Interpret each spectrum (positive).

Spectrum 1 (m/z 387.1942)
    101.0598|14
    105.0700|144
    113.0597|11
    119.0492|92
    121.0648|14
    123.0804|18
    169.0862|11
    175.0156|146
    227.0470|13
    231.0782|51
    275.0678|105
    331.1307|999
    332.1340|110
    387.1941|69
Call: Precursor loses C4H8 to 331.1307. By mass alone: 105.0700 C8H9+. tR 384 s.

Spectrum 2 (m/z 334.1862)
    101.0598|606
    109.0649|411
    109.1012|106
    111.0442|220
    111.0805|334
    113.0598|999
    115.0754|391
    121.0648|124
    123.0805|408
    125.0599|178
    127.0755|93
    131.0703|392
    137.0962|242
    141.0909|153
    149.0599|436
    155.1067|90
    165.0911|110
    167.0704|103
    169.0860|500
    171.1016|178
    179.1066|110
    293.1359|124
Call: Likely formula C15H24O7 ([M+NH4]+, ion C15H28NO7+). tR 261 s.
Fragment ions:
  101.0598 C5H9O2+
  109.0649 C7H9O+
  109.1012 C8H13+
  111.0442 C6H7O2+
  111.0805 C7H11O+
  113.0598 C6H9O2+
  115.0754 C6H11O2+
  121.0648 C8H9O+
  123.0805 C8H11O+
  125.0599 C7H9O2+
  127.0755 C7H11O2+
  131.0703 C6H11O3+
  137.0962 C9H13O+
  141.0909 C8H13O2+
  149.0599 C9H9O2+
  155.1067 C9H15O2+
  165.0911 C10H13O2+
  167.0704 C9H11O3+
  169.0860 C9H13O3+
  171.1016 C9H15O3+
  179.1066 C11H15O2+

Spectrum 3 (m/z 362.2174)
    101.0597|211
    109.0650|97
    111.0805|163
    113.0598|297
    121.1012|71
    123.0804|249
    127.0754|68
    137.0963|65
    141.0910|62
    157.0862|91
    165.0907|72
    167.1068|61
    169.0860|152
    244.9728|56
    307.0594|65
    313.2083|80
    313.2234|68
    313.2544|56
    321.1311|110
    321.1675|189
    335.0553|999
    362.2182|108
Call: Tentative composition C17H32NO7+. The call may need more than this one scan. Some main peaks are unassigned, so the spectrum may be mixed. tR 272 s.

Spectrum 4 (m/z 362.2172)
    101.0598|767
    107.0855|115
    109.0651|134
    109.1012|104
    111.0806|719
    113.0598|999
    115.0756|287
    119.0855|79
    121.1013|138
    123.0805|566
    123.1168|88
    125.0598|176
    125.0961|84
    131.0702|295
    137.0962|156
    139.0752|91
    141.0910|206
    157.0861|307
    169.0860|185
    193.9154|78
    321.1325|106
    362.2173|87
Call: Likely formula C17H28O7 ([M+NH4]+, ion C17H32NO7+). tR 367 s.
Fragment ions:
  101.0598 C5H9O2+
  107.0855 C8H11+
  109.0651 C7H9O+
  109.1012 C8H13+
  111.0806 C7H11O+
  113.0598 C6H9O2+
  115.0756 C6H11O2+
  119.0855 C9H11+
  121.1013 C9H13+
  123.0805 C8H11O+
  123.1168 C9H15+
  125.0598 C7H9O2+
  125.0961 C8H13O+
  131.0702 C6H11O3+
  137.0962 C9H13O+
  139.0752 C8H11O2+
  141.0910 C8H13O2+
  157.0861 C8H13O3+
  169.0860 C9H13O3+
  362.2173 C17H32NO7+ precursor

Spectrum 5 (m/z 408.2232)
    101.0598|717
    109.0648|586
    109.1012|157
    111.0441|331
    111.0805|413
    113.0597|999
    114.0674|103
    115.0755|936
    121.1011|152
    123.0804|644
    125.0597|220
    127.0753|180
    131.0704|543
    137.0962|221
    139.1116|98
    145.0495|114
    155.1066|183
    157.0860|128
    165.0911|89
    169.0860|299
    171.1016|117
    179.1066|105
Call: Likely formula C18H30O9 ([M+NH4]+, ion C18H34NO9+). tR 285 s.
Fragment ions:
  101.0598 C5H9O2+
  109.0648 C7H9O+
  109.1012 C8H13+
  111.0441 C6H7O2+
  111.0805 C7H11O+
  113.0597 C6H9O2+
  115.0755 C6H11O2+
  121.1011 C9H13+
  123.0804 C8H11O+
  125.0597 C7H9O2+
  127.0753 C7H11O2+
  131.0704 C6H11O3+
  137.0962 C9H13O+
  139.1116 C9H15O+
  145.0495 C6H9O4+
  155.1066 C9H15O2+
  157.0860 C8H13O3+
  165.0911 C10H13O2+
  169.0860 C9H13O3+
  171.1016 C9H15O3+
  179.1066 C11H15O2+

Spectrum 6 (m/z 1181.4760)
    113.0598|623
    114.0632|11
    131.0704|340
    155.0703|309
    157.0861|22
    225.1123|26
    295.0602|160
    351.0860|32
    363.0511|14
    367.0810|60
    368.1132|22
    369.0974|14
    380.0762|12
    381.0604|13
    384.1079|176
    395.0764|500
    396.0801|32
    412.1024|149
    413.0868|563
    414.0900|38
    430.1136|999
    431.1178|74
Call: By mass alone: 155.0703 C8H11O3+, 131.0704 C6H11O3+, 113.0598 C6H9O2+. tR 357 s.

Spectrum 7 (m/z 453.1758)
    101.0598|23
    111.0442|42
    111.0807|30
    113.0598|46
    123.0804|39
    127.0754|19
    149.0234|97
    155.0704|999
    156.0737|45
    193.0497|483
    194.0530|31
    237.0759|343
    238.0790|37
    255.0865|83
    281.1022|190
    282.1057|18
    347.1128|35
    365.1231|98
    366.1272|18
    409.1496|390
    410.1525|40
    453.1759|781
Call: Tentatively O=C1CCCCC(=O)OCCOCCOC(=O)c2cccc(c2)C(=O)OCCOCCO1 or a related isomer (C22H28O10, [M+H]+). Class: Carboxylic acids and derivatives. tR 321 s.
Fragment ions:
  111.0442 C6H7O2+
  113.0598 C6H9O2+
  149.0234 C8H5O3+
  155.0704 C8H11O3+
  193.0497 C10H9O4+
  237.0759 C12H13O5+
  255.0865 C12H15O6+
  281.1022 C14H17O6+
  365.1231 C18H21O8+ loss of C4H8O2
  409.1496 C20H25O9+ loss of C2H4O
  453.1759 C22H29O10+ precursor
Chance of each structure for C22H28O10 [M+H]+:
  O=C1CCCCC(=O)OCCOCCOC(=O)c2ccccc2C(=O)OCCOCCO1 30%
  O=C1CCCCC(=O)OCCOCCOC(=O)c2cccc(c2)C(=O)OCCOCCO1 23%
  O=C1CCCCC(=O)OCCOCCOC(=O)c2ccc(cc2)C(=O)OCCOCCO1 (in silico) 3%
  something else 44%

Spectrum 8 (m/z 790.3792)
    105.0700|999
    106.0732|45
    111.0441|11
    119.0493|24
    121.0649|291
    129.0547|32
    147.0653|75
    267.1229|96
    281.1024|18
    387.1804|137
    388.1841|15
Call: Likely formula C22H26O6 ([2M+NH4]+, ion C44H56NO12+). Another ion of the same compound would help confirm this. tR 352 s.
Fragment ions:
  105.0700 C8H9+
  121.0649 C8H9O+
  147.0653 C6H11O4+
  267.1229 C14H19O5+
  387.1804 C22H27O6+

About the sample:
Source: Streptomyces sp.
Acquired on: Q Exactive
Study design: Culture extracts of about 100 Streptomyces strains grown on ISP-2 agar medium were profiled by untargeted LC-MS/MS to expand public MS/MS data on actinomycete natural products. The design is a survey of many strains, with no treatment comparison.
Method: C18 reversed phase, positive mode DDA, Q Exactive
Extract: methanol
Time: 14 days
Material: culture extract
Medium: ISP-2 agar
Study: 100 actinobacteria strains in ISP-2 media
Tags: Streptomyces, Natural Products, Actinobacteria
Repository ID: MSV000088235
